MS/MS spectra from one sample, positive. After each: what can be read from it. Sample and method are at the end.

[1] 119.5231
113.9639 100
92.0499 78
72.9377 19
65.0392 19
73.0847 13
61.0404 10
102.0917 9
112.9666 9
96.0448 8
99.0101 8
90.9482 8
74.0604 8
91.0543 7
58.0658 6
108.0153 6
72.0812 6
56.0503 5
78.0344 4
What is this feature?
Unassigned. Eluted at 519 s.

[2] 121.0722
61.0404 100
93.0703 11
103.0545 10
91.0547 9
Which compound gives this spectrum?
Best ion formula, uncertain: C2H9N4O2+. Estimated probability 0.64. Eluted at 523 s.

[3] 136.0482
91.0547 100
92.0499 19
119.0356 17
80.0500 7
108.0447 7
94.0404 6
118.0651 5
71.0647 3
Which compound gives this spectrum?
Unassigned. Eluted at 532 s.

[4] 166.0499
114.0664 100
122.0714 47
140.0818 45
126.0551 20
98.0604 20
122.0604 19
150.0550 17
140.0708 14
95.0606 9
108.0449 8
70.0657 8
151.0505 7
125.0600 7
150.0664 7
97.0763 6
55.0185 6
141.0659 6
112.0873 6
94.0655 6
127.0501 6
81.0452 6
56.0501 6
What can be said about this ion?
Ion C8H8NO3+, likely [M+H]+ of C8H7NO3; structure open. Much of the strong signal is not assigned to this ion. Eluted at 522 s.

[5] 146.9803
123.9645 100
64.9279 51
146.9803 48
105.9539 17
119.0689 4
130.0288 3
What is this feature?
Reads as inorganic or metal-containing ion. Estimated probability 0.80. Eluted at 519 s.

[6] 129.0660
84.0449 100 C4H6NO+
129.0659 26 C5H9N2O2+ (precursor)
84.0812 14
83.0610 11 C4H7N2+
86.0605 6 C4H8NO+
58.0659 6 C3H8N+
69.0342 5 C4H5O+
72.0451 4 C3H6NO+
Which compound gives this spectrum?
Likely Glutamine, NC(=O)CCC(N)C(=O)O (C5H10N2O3, [M+H-H2O]+). Estimated probability 0.87. Eluted at 536 s.
Chance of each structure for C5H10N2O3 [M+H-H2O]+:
  Glutamine, NC(=O)CCC(N)C(=O)O: 87%
  not listed: 13%

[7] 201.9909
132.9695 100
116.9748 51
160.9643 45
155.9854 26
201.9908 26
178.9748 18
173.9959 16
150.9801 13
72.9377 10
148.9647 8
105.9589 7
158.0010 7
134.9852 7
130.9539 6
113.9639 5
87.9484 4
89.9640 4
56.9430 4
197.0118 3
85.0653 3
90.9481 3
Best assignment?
Reads as inorganic or metal-containing ion. Estimated probability 0.80. Eluted at 520 s.

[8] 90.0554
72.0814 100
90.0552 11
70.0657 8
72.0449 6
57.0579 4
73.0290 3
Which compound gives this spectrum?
Composition C3H8NO2+; not identified further. Much of the strong signal is not assigned to this ion. Eluted at 537 s.

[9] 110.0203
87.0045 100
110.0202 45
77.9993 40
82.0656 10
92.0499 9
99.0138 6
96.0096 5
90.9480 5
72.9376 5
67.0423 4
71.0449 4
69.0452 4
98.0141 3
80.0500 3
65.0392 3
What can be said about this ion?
No annotation. Eluted at 523 s.

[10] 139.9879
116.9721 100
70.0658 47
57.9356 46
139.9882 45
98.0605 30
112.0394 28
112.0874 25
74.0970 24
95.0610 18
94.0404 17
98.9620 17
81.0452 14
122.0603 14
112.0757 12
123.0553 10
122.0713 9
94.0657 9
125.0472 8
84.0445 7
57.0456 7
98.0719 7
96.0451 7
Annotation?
No annotation. Eluted at 526 s.

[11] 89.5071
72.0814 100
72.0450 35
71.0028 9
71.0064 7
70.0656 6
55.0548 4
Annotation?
Unassigned. Eluted at 532 s.

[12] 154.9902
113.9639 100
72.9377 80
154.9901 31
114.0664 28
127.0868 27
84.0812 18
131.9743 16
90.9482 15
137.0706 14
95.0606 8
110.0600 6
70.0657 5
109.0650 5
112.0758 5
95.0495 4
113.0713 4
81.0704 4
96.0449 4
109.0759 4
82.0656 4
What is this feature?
Reads as iron adduct ion (FeC4H7N2O+). Estimated probability 0.90. Eluted at 522 s.

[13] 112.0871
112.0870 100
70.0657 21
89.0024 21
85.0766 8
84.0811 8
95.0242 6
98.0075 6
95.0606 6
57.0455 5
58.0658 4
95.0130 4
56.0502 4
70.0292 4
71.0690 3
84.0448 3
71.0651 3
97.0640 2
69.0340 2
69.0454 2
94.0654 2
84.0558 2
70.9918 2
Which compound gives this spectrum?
Ion C5H10N3+, likely [M+H]+ of C5H9N3; structure open. Eluted at 520 s.

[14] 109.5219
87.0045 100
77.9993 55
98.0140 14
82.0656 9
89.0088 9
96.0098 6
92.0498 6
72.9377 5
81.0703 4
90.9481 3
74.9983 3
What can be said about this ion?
No confident match or formula. Eluted at 538 s.

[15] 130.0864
84.0449 100 C4H6NO+
84.0813 77 C5H10N+
130.0863 26 C6H12NO2+ (precursor)
56.0501 4
Annotation?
Tentatively Pipecolic acid, O=C(O)C1CCCCN1 (C6H11NO2, [M+H]+). Estimated probability 0.70. Eluted at 528 s.
Chance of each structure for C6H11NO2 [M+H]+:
  Pipecolic acid, O=C(O)C1CCCCN1: 70%
  not listed: 30%

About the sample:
Acquired on: Q Exactive Plus
Method: positive mode, Q Exactive Plus
Material: carnitine standard
Run type: standard
Project: Swab revision data redo 11 22 2022 backup data
Tags: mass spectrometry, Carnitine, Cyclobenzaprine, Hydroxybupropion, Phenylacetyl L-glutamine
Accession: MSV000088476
